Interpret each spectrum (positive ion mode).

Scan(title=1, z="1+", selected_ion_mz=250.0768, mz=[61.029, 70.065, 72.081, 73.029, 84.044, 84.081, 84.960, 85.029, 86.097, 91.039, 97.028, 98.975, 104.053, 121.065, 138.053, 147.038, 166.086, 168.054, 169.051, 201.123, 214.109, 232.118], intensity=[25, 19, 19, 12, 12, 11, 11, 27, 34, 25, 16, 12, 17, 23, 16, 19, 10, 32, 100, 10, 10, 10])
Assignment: By mass alone: 61.029 C2H5O2+. Retention time: 1.0 min.

Scan(title=2, z="1+", selected_ion_mz=199.1439, mz=[56.965, 70.065, 72.081, 84.081, 84.960, 86.060, 86.096, 96.081, 110.071, 112.076, 122.096, 126.091, 128.951, 139.123, 140.107, 153.102, 154.086, 176.981, 181.134, 182.118, 194.991, 199.144], intensity=[11, 25, 35, 15, 20, 9, 32, 7, 9, 22, 37, 9, 10, 16, 39, 7, 15, 100, 16, 10, 19, 49], assignment=["", "C4H8N+", "C4H10N+", "C5H10N+", "", "C4H8NO+", "C5H12N+", "C6H10N+", "", "C6H10NO+ loss of C4H9NO", "C8H12N+ loss of C2H7NO2", "C7H12NO+ loss of C3H7NO", "", "C8H15N2+ loss of C2H4O2", "C8H14NO+ loss of C2H5NO", "C8H13N2O+ loss of C2H6O", "C8H12NO2+ loss of C2H7N", "", "C10H17N2O+ loss of H2O", "C10H16NO2+ loss of NH3", "", "C10H19N2O2+ precursor"])
Assignment: Ion formula C10H19N2O2+; adduct and structure open. Retention time: 1.1 min.
Ranked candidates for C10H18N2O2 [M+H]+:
- Slaframine, CC(=O)OC1CCN2CC(N)CCC12 0.10
- none of these 0.90

Scan(title=3, z="1+", selected_ion_mz=506.2593, mz=[70.065, 75.044, 84.044, 85.029, 86.096, 89.060, 126.055, 127.039, 133.086, 138.054, 144.066, 145.049, 163.060, 171.113, 177.113, 235.105, 283.174, 317.170, 365.180, 409.206, 462.231, 506.259], intensity=[17, 19, 13, 19, 23, 100, 18, 14, 58, 24, 10, 13, 15, 46, 18, 12, 96, 17, 13, 18, 10, 85], assignment=["C4H8N+", "C3H7O2+", "C4H6NO+", "C4H5O2+", "C5H12N+", "C4H9O2+", "C6H8NO2+", "C6H7O3+", "", "C7H8NO2+", "C6H10NO3+", "", "", "C8H15N2O2+", "", "", "", "C14H25N2O6+", "C15H26N4NaO5+", "", "C20H33N5NaO6+ loss of C2H4O", "C22H37N5NaO7+ precursor"])
Assignment: C22H37N5NaO7+; most likely C22H37N5O7 as [M+Na]+. No structure assigned. This scan alone may not settle the call. Retention time: 1.1 min.

Scan(title=4, z="1+", selected_ion_mz=430.2080, mz=[70.065, 72.081, 84.045, 86.097, 89.060, 98.060, 116.071, 121.065, 126.055, 129.102, 140.107, 143.118, 187.071, 187.108, 199.181, 215.138, 229.155, 266.139, 308.149, 349.183, 394.187, 412.195], intensity=[100, 21, 13, 95, 11, 13, 12, 53, 13, 12, 12, 12, 14, 42, 23, 13, 42, 30, 13, 44, 39, 37], assignment=["C4H8N+", "C4H10N+", "C4H6NO+", "C5H12N+", "", "C5H8NO+", "C5H10NO2+", "C8H9O+", "C6H8NO2+", "C6H13N2O+", "C8H14NO+", "C7H15N2O+", "C7H11N2O4+", "C8H15N2O3+", "C11H23N2O+", "C10H19N2O3+", "C11H21N2O3+", "", "", "", "C21H24N5O3+ loss of 2 H2O", ""])
Assignment: Tentative composition C21H28N5O5+. Retention time: 1.1 min.

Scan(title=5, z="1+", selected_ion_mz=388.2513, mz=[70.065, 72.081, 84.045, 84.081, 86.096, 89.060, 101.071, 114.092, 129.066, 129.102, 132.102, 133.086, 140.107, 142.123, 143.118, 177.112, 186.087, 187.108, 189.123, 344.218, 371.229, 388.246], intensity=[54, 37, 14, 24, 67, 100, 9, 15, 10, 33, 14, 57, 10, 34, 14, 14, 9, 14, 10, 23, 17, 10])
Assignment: Candidate ion formulas, none certain: C20H38NO4S+, score 0.73. Under C20H38NO4S+: fragment formulas: 142.123 C8H16NO+, 140.107 C8H14NO+, 132.102 C6H14NO2+, 114.092 C6H12NO+, 86.096 C5H12N+, 84.081 C5H10N+, 84.045 C4H6NO+, 72.081 C4H10N+, 70.065 C4H8N+. Retention time: 1.1 min.

Scan(title=6, z="1+", selected_ion_mz=346.2338, mz=[72.081, 84.081, 86.096, 114.091, 129.102, 142.086, 199.180, 205.082, 227.175, 233.150], intensity=[8, 5, 100, 9, 8, 4, 41, 6, 11, 3], assignment=["C4H10N+", "C5H10N+", "C5H12N+", "C6H12NO+", "C6H13N2O+", "", "C11H23N2O+", "C7H13N2O5+", "C12H23N2O2+", ""])
Assignment: Tentatively Leu-Leu-Thr, CC(C)CC(N)C(=O)NC(CC(C)C)C(=O)NC(C(=O)O)C(C)O or a related isomer (C16H31N3O5, [M+H]+). Class: Polypeptides. Retention time: 1.1 min.

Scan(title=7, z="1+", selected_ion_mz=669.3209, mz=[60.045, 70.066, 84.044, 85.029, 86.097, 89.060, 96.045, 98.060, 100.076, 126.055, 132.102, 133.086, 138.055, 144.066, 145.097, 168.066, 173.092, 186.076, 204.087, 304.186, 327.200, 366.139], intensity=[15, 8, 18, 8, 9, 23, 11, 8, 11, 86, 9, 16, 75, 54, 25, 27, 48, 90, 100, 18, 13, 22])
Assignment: Candidate ion formulas, none certain: C32H49N2O13+, score 0.08. By mass alone: 173.092 C7H13N2O3+, 168.066 C8H10NO3+, 145.097 C6H13N2O2+, 144.066 C6H10NO3+, 138.055 C7H8NO2+, 132.102 C6H14NO2+, 126.055 C6H8NO2+, 100.076 C5H10NO+, 98.060 C5H8NO+, 96.045 C5H6NO+, 89.060 C4H9O2+, 86.097 C5H12N+, 85.029 C4H5O2+, 84.044 C4H6NO+, 70.066 C4H8N+, 60.045 C2H6NO+. Commonly read as 89.060 (polyethylene glycol unit), 84.044 (glutamate or glutamine fragment), though other structures fit. Retention time: 1.1 min.

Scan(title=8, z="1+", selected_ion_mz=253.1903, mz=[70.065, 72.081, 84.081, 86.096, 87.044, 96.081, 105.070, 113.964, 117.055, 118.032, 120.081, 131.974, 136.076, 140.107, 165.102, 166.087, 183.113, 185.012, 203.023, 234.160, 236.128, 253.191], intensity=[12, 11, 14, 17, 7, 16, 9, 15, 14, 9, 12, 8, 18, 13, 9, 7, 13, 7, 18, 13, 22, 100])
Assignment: By mass alone: 166.087 C9H12NO2+, 165.102 C9H13N2O+, 140.107 C8H14NO+, 136.076 C8H10NO+, 120.081 C8H10N+, 105.070 C8H9+, 96.081 C6H10N+, 87.044 C4H7O2+, 86.096 C5H12N+, 84.081 C5H10N+, 72.081 C4H10N+, 70.065 C4H8N+. Commonly read as 136.076 (tyrosine immonium), 120.081 (phenylalanine immonium), 86.096 (leucine or isoleucine immonium), though other structures fit. Retention time: 1.1 min.

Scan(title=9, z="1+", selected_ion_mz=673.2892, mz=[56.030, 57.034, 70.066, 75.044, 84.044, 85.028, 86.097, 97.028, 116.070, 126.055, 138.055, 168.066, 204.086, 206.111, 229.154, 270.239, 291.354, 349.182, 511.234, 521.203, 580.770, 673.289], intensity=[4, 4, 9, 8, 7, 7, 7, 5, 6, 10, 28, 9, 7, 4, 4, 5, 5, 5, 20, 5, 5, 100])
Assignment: Mass differences fit C12H20O10 to 349.182. By mass alone: 168.066 C8H10NO3+, 138.055 C7H8NO2+, 126.055 C6H8NO2+, 116.070 C5H10NO2+, 86.097 C5H12N+, 85.028 C4H5O2+, 84.044 C4H6NO+, 75.044 C3H7O2+, 70.066 C4H8N+, 57.034 C3H5O+. Commonly read as 86.097 (leucine or isoleucine immonium), 84.044 (glutamate or glutamine fragment), 70.066 (proline immonium), though other structures fit. Retention time: 1.1 min.

Scan(title=10, z="1+", selected_ion_mz=234.1598, mz=[56.965, 68.050, 70.065, 72.081, 73.084, 74.060, 80.050, 84.081, 84.960, 86.096, 88.076, 98.060, 120.081, 132.102, 137.107, 138.092, 153.076, 189.043, 198.112, 207.054, 216.123, 234.160], intensity=[5, 15, 12, 20, 5, 22, 18, 6, 11, 19, 10, 35, 8, 6, 100, 8, 9, 7, 17, 10, 10, 61], assignment=["", "C4H6N+", "C4H8N+", "C4H10N+", "", "C3H8NO+", "C5H6N+", "C5H10N+", "", "C5H12N+", "C4H10NO+", "C5H8NO+", "C8H10N+", "", "C8H13N2+ loss of C5H7NO", "C8H12NO+ loss of C5H8N2", "", "", "", "", "", "C13H20N3O+ precursor"])
Assignment: C13H20N3O+; most likely C13H19N3O as [M+H]+. No structure assigned. Retention time: 1.1 min.

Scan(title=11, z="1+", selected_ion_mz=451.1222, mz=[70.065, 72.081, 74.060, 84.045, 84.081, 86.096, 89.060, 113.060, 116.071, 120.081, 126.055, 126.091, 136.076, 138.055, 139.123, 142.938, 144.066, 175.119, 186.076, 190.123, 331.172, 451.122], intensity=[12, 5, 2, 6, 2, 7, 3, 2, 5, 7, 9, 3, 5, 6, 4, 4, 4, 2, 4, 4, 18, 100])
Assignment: By mass alone: 144.066 C6H10NO3+, 139.123 C8H15N2+, 138.055 C7H8NO2+, 136.076 C8H10NO+, 126.055 C6H8NO2+, 120.081 C8H10N+, 116.071 C5H10NO2+, 113.060 C6H9O2+, 89.060 C4H9O2+, 86.096 C5H12N+, 84.081 C5H10N+, 84.045 C4H6NO+, 74.060 C3H8NO+, 72.081 C4H10N+, 70.065 C4H8N+. Commonly read as 136.076 (tyrosine immonium), 120.081 (phenylalanine immonium), 89.060 (polyethylene glycol unit), though other structures fit. Retention time: 1.1 min.

Scan(title=12, z="1+", selected_ion_mz=516.2660, mz=[70.065, 72.081, 75.044, 85.028, 86.097, 116.071, 126.091, 138.055, 144.102, 155.082, 173.092, 187.108, 201.123, 215.139, 217.119, 225.160, 227.103, 229.119, 231.098, 253.154, 254.150, 382.197], intensity=[95, 100, 18, 15, 22, 42, 22, 23, 17, 18, 17, 16, 14, 25, 16, 60, 56, 16, 18, 20, 29, 16], assignment=["C4H8N+", "C4H10N+", "C3H7O2+", "C4H5O2+", "C5H12N+", "C5H10NO2+", "C7H12NO+", "C7H8NO2+", "C7H14NO2+", "C7H11N2O2+", "C7H13N2O3+", "C8H15N2O3+", "C9H17N2O3+", "C10H19N2O3+", "C9H17N2O4+", "C12H21N2O2+", "C10H15N2O4+", "C10H17N2O4+", "C9H15N2O5+", "C13H21N2O3+", "C12H20N3O3+", "C18H28N3O6+"])
Assignment: C22H38N5O9+; most likely C22H37N5O9 as [M+H]+. No structure assigned. This scan alone may not settle the call. Retention time: 1.1 min.

Scan(title=13, z="1+", selected_ion_mz=283.1750, mz=[70.065, 89.060, 105.070, 121.065, 133.086, 134.097, 177.113, 200.107, 239.149, 248.128, 266.138], intensity=[4, 100, 16, 5, 40, 12, 6, 3, 3, 7, 55], assignment=["", "C4H9O2+ (*CCOCCO)", "C8H9+", "C8H9O+", "", "", "C8H17O4+ (*CCOCCOCCOCCO)", "", "", "", ""])
Assignment: Likely Hexaethylene glycol, OCCOCCOCCOCCOCCOCCO (C12H26O7, [M+H]+). Class: Organooxygen compounds. Retention time: 1.1 min.
Ranked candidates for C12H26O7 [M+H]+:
- Hexaethylene glycol, OCCOCCOCCOCCOCCOCCO 0.79
- none of these 0.21

Scan(title=14, z="1+", selected_ion_mz=178.1224, mz=[56.965, 69.070, 70.065, 73.065, 83.086, 84.081, 84.960, 86.096, 89.060, 102.970, 105.070, 106.073, 106.983, 116.071, 149.012, 155.012, 157.057, 161.958, 164.017, 166.062, 175.955, 178.123], intensity=[15, 5, 4, 6, 5, 5, 46, 4, 6, 11, 100, 4, 5, 5, 9, 4, 4, 6, 9, 4, 10, 16], assignment=["", "C5H9+", "C4H8N+", "C4H9O+", "C6H11+ loss of C5H5NO", "C5H10N+ loss of C6H6O", "", "C5H12N+ loss of C6H4O", "", "", "C8H9+ loss of C3H7NO", "", "", "", "", "", "", "", "", "", "", "C11H16NO+ precursor"])
Assignment: Tentative composition C11H16NO+. Retention time: 1.2 min.

Scan(title=15, z="1+", selected_ion_mz=247.1437, mz=[56.965, 60.081, 70.065, 72.081, 84.081, 84.960, 85.028, 86.096, 100.076, 120.081, 121.065, 127.087, 129.102, 130.086, 144.081, 146.060, 173.012, 188.071, 189.074, 201.007, 219.018, 247.144], intensity=[5, 49, 11, 13, 11, 5, 11, 12, 9, 14, 6, 7, 7, 5, 7, 46, 5, 100, 5, 7, 7, 17], assignment=["", "C3H10N+", "C4H8N+", "C4H10N+", "C5H10N+", "", "C4H5O2+", "C5H12N+", "C5H10NO+", "C8H10N+", "C8H9O+", "C6H11N2O+", "C6H13N2O+", "C6H12NO2+", "C10H10N+", "C9H8NO+", "", "C11H10NO2+ loss of C3H9N", "", "", "", "C14H19N2O2+ precursor"])
Assignment: Tentatively Hypaphorine, C[N+](C)(C)C(Cc1c[nH]c2ccccc12)C(=O)O (C14H19N2O2, [M]+). Class: Carboxylic acids and derivatives. Retention time: 1.2 min.
Ranked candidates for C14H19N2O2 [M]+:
- Hypaphorine, C[N+](C)(C)C(Cc1c[nH]c2ccccc12)C(=O)O 0.56
- none of these 0.44

Scan(title=16, z="1+", selected_ion_mz=374.2291, mz=[70.065, 72.081, 84.081, 86.096, 110.071, 112.076, 114.091, 116.071, 129.102, 130.086, 145.097, 173.128, 178.123, 199.180, 211.144, 214.144, 227.176, 229.155, 239.139, 289.157, 321.181, 339.192], intensity=[37, 15, 10, 100, 7, 8, 8, 10, 11, 24, 13, 6, 8, 34, 24, 12, 16, 16, 7, 11, 19, 8], assignment=["C4H8N+", "C4H10N+", "C5H10N+", "C5H12N+", "C5H8N3+", "C6H10NO+", "C6H12NO+", "C5H10NO2+", "C6H13N2O+", "C6H12NO2+", "C6H13N2O2+", "C8H17N2O2+", "C11H16NO+", "C11H23N2O+", "C11H19N2O2+", "C11H20NO3+", "C12H23N2O2+", "C11H21N2O3+", "C12H19N2O3+", "", "C17H25N2O4+ loss of 2 H2O + NH3", "C17H27N2O5+ loss of H2O + NH3"])
Assignment: C17H32N3O6+; most likely C17H31N3O6 as [M+H]+. No structure assigned. Retention time: 1.2 min.
Ranked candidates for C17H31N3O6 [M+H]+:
- Leu-Leu-Glu, CC(C)CC(N)C(=O)NC(CC(C)C)C(=O)NC(CCC(=O)O)C(=O)O 0.31
- Ile-Ile-Glu, CCC(C)C(N)C(=O)NC(C(=O)NC(CCC(=O)O)C(=O)O)C(C)CC 0.11
- Ile-Leu-Glu, CCC(C)C(N)C(=O)NC(CC(C)C)C(=O)NC(CCC(=O)O)C(=O)O 0.06
- Leu-Ile-Glu, CCC(C)C(NC(=O)C(N)CC(C)C)C(=O)NC(CCC(=O)O)C(=O)O 0.06
- none of these 0.46

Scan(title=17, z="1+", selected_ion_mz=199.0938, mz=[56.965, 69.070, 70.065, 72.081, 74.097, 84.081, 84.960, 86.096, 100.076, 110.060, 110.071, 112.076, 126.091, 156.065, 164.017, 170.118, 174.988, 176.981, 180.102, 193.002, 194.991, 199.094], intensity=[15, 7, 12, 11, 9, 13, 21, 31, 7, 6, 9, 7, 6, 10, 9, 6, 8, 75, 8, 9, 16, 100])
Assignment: By mass alone: 156.065 C7H10NO3+, 126.091 C7H12NO+, 110.071 C5H8N3+, 70.065 C4H8N+, 69.070 C5H9+. Commonly read as 70.065 (proline immonium), though other structures fit. Retention time: 1.2 min.

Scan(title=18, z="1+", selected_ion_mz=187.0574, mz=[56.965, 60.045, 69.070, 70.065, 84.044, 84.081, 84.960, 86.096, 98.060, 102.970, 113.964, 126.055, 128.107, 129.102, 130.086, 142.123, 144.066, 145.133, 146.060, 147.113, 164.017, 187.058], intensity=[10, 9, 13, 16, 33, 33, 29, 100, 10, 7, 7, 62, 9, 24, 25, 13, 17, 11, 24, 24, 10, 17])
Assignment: By mass alone: 84.044 C4H6NO+. Commonly read as 84.044 (glutamate or glutamine fragment), though other structures fit. Retention time: 1.2 min.

Scan(title=19, z="1+", selected_ion_mz=377.2267, mz=[70.065, 72.081, 84.045, 86.096, 105.070, 110.060, 116.071, 120.081, 126.055, 129.102, 136.076, 178.123, 180.138, 196.134, 213.123, 214.144, 227.201, 319.136, 323.196, 324.198, 341.207, 359.220], intensity=[30, 18, 6, 32, 9, 12, 10, 8, 6, 8, 9, 41, 14, 11, 6, 20, 15, 7, 100, 9, 12, 8], assignment=["C4H8N+", "C4H10N+", "C4H6NO+", "C5H12N+", "C8H9+", "C6H8NO+", "C5H10NO2+", "C8H10N+", "C6H8NO2+", "C6H13N2O+", "C8H10NO+", "C11H16NO+", "C11H18NO+", "C11H18NO2+", "C10H17N2O3+", "C11H20NO3+", "C14H27O2+", "", "C17H27N2O4+ loss of 3 H2O", "", "C17H29N2O5+ loss of 2 H2O", ""])
Assignment: C17H33N2O7+; most likely C17H32N2O7 as [M+H]+. No structure assigned. Retention time: 1.2 min.

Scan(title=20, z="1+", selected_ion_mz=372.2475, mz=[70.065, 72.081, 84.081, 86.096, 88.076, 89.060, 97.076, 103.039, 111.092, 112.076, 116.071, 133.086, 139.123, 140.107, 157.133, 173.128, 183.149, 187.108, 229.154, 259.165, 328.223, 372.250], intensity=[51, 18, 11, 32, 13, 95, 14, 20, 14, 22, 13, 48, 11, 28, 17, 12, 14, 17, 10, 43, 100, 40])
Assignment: By mass alone: 157.133 C8H17N2O+, 140.107 C8H14NO+, 139.123 C8H15N2+, 116.071 C5H10NO2+, 112.076 C6H10NO+, 111.092 C6H11N2+, 103.039 C4H7O3+, 97.076 C5H9N2+, 89.060 C4H9O2+, 88.076 C4H10NO+, 86.096 C5H12N+, 84.081 C5H10N+, 72.081 C4H10N+, 70.065 C4H8N+. Commonly read as 89.060 (polyethylene glycol unit), 86.096 (leucine or isoleucine immonium), 70.065 (proline immonium), though other structures fit. Retention time: 1.2 min.

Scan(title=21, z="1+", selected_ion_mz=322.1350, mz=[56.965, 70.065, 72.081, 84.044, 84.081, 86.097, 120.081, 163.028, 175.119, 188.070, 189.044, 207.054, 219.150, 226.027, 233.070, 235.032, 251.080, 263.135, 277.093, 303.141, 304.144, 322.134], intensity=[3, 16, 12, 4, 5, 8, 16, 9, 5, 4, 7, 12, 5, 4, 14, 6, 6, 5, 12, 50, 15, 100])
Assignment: By mass alone: 120.081 C8H10N+, 86.097 C5H12N+, 84.081 C5H10N+, 84.044 C4H6NO+, 72.081 C4H10N+, 70.065 C4H8N+. Commonly read as 120.081 (phenylalanine immonium), 86.097 (leucine or isoleucine immonium), 70.065 (proline immonium), though other structures fit. Retention time: 1.2 min.

Scan(title=22, z="1+", selected_ion_mz=187.1441, mz=[56.965, 60.045, 69.070, 70.065, 72.081, 84.044, 84.081, 84.960, 86.096, 118.065, 126.055, 127.058, 128.107, 129.102, 130.086, 142.123, 144.066, 144.081, 145.134, 146.060, 147.113, 164.018], intensity=[11, 8, 12, 19, 7, 29, 34, 25, 100, 10, 37, 7, 12, 26, 28, 28, 9, 8, 12, 38, 23, 15], assignment=["", "C2H6NO+", "C5H9+", "C4H8N+", "C4H10N+", "C4H6NO+", "C5H10N+", "", "C5H12N+", "", "", "", "C7H14NO+ loss of C2H5NO", "C6H13N2O+ loss of C3H6O", "C6H12NO2+ loss of C3H7N", "C8H16NO+ loss of CH3NO", "", "", "C7H17N2O+ loss of C2H2O", "", "C6H15N2O2+ loss of C3H4", ""])
Assignment: C9H19N2O2+; most likely C9H18N2O2 as [M+H]+. No structure assigned. Retention time: 1.2 min.

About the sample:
Sample origin: Homo sapiens
Mass spectrometer: Q Exactive
Study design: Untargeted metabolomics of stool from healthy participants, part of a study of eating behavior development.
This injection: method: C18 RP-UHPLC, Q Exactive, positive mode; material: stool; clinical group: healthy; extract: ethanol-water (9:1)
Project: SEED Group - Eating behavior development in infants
